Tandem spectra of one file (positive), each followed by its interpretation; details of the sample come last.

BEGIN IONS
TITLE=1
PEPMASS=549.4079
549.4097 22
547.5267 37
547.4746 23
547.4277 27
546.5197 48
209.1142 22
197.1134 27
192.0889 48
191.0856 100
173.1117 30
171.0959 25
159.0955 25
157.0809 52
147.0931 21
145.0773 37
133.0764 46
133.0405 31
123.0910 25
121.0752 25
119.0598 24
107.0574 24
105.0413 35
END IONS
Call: Fragments with one fitting formula: 133.0764 C8H9N2+, 119.0598 C7H7N2+. Eluted at 7.3 min.

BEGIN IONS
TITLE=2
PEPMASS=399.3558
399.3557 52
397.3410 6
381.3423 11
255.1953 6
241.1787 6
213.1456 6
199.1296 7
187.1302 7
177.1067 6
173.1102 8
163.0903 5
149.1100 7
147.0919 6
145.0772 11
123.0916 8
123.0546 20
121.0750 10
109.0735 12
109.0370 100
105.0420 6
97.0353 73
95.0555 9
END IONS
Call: Fragments with one fitting formula: 147.0919 C9H11N2+, 123.0916 C7H11N2+. Eluted at 7.3 min.

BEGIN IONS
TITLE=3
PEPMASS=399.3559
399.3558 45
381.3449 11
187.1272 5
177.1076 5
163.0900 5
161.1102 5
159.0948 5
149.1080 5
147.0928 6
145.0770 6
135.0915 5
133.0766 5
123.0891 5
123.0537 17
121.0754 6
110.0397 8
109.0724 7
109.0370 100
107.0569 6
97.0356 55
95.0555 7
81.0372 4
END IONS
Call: Losses from the precursor: H2O to 381.3449. Fragments with one fitting formula: 135.0915 C8H11N2+. Eluted at 7.3 min.

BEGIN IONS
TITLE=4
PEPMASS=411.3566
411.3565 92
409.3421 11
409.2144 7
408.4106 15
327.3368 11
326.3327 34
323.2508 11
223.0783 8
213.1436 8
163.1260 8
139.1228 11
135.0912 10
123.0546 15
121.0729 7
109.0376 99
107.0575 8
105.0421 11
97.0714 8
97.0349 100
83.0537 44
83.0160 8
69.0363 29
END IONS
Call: Fragments with one fitting formula: 139.1228 C8H15N2+, 135.0912 C8H11N2+. Eluted at 7.3 min.

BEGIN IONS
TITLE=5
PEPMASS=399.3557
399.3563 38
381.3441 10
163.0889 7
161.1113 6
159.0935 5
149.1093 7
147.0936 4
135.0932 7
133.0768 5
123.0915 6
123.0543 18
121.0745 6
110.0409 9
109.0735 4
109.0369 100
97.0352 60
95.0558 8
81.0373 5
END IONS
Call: Losses from the precursor: H2O to 381.3441. Fragments with one fitting formula: 123.0915 C7H11N2+. Eluted at 7.4 min.

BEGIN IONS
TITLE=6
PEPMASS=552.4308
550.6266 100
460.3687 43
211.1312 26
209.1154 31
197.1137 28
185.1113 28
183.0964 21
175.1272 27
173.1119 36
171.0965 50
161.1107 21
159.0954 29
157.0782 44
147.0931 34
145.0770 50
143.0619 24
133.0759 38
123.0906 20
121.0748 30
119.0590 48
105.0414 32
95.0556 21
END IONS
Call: Fragments with one fitting formula: 133.0759 C8H9N2+. Eluted at 7.6 min.

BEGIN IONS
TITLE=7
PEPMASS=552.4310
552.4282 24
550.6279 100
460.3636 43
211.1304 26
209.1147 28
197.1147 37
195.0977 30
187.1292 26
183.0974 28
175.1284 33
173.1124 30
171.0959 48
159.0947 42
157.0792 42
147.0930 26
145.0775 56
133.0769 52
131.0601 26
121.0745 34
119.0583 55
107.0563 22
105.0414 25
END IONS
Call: Fragments with one fitting formula: 131.0601 C8H7N2+. Eluted at 7.6 min.

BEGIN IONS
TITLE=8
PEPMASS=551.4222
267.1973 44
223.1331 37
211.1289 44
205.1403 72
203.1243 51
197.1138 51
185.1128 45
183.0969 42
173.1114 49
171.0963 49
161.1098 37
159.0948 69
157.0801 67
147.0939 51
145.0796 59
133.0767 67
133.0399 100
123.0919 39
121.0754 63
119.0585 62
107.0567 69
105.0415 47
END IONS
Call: Fragments with one fitting formula: 123.0919 C7H11N2+, 121.0754 C7H9N2+. Eluted at 7.8 min.

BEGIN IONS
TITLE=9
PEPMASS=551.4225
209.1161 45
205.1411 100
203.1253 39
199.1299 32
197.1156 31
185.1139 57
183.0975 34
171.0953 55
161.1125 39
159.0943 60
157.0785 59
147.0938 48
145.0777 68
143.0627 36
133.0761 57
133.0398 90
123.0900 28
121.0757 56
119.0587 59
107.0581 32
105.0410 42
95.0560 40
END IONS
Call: Fragments with one fitting formula: 133.0761 C8H9N2+, 121.0757 C7H9N2+. Eluted at 7.8 min.

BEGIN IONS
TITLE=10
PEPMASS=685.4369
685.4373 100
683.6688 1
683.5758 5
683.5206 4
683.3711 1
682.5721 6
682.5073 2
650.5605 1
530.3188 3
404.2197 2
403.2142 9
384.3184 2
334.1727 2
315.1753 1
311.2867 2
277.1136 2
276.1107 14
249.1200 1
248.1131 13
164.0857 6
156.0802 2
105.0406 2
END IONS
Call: Composition C42H63NaO4P+; not identified further. Another ion of the same compound would help confirm this. Eluted at 7.9 min.

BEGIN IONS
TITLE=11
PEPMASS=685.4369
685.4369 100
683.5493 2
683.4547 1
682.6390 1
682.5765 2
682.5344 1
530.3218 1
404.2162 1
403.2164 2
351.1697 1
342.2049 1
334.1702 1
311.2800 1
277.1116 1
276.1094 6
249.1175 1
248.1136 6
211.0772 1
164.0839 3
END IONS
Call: Ion formula probably C42H63NaO4P+. Another ion of the same compound would help confirm this. Eluted at 8.0 min.

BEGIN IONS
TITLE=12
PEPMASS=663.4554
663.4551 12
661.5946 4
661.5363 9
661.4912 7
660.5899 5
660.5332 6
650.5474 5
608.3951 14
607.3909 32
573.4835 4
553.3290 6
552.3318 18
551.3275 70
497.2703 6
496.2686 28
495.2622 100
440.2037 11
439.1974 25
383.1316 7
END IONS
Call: Composition C42H64O4P+; not identified further. A better scan would help confirm this. Eluted at 8.0 min.

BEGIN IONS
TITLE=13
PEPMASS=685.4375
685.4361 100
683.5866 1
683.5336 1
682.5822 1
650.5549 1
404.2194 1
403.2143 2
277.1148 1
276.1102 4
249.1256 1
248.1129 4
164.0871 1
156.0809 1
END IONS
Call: Ion formula probably C42H63NaO4P+. Another ion of the same compound would help confirm this. Eluted at 8.0 min.

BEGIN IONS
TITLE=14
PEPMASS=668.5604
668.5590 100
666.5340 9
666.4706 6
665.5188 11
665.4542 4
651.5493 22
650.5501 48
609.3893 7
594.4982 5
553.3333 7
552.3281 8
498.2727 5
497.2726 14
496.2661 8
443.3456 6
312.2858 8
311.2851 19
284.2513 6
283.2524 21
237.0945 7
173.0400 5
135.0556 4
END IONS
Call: Ion formula probably C43H74NO4+. A better scan would help confirm this. Eluted at 8.0 min.

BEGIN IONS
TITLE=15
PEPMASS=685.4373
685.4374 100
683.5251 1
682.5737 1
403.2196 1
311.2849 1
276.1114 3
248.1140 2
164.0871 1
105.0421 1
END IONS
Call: Ion formula probably C42H63NaO4P+. Another ion of the same compound would help confirm this. Eluted at 8.0 min.

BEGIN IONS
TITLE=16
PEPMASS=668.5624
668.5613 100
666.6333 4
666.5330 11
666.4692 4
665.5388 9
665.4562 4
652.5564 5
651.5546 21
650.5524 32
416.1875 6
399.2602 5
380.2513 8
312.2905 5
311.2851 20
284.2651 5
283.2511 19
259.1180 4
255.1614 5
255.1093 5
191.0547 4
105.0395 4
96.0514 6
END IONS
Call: Ion formula probably C43H74NO4+. A better scan would help confirm this. Eluted at 8.2 min.

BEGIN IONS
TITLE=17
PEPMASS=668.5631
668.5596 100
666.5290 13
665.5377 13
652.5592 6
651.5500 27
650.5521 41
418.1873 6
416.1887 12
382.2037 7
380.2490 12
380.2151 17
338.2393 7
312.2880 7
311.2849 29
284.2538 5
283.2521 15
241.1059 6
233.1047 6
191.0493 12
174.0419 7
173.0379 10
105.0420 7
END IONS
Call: Ion formula probably C43H74NO4+. Eluted at 8.2 min.

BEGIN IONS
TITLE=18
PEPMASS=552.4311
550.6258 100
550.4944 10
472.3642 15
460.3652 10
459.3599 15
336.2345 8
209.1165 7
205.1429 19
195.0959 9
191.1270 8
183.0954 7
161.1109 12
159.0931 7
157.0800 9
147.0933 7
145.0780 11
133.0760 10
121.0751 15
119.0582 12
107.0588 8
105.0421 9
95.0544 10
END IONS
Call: Fragments with one fitting formula: 133.0760 C8H9N2+. Eluted at 8.2 min.

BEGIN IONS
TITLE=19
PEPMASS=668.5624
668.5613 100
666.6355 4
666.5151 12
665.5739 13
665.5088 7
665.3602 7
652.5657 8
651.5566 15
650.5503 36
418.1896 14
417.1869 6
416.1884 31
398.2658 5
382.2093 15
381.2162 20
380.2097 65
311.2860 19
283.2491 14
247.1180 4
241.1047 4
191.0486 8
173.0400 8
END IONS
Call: Ion formula probably C43H74NO4+. A better scan would help confirm this. Some main peaks are unassigned, so the spectrum may be mixed. Eluted at 8.3 min.

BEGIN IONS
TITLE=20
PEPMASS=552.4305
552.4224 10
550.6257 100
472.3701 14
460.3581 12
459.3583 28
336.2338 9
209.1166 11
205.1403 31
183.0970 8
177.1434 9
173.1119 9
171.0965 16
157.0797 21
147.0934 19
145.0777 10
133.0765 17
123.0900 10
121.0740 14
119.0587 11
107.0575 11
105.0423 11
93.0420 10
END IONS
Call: Fragments with one fitting formula: 133.0765 C8H9N2+. Eluted at 8.3 min.

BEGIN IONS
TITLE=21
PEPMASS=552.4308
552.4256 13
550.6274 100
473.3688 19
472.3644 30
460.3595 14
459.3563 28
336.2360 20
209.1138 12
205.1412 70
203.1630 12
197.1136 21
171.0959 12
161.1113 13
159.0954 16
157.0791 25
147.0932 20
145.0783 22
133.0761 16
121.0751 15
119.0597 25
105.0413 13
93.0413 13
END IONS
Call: Fragments with one fitting formula: 133.0761 C8H9N2+. Eluted at 8.3 min.

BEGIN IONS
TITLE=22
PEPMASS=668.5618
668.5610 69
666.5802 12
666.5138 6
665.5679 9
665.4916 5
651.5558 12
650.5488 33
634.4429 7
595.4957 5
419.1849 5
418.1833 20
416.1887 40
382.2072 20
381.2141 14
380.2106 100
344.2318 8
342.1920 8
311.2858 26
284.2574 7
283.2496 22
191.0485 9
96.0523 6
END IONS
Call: Ion formula probably C43H74NO4+. A better scan would help confirm this. Some main peaks are unassigned, so the spectrum may be mixed. Eluted at 8.4 min.

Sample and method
Organism: Moorena bouillonii
Mass spectrometer: impact HD
Run details: shrimp association: shrimp; extract: dichloromethane-methanol (2:1); setting: Guam; latitude and longitude as deposited: 13.60 N, 144.84 E; material: cyanobacterial biomass
Dataset: Moorena bouillonii extracts
Tags: Cyanobacterium, Moorena bouillonii
MassIVE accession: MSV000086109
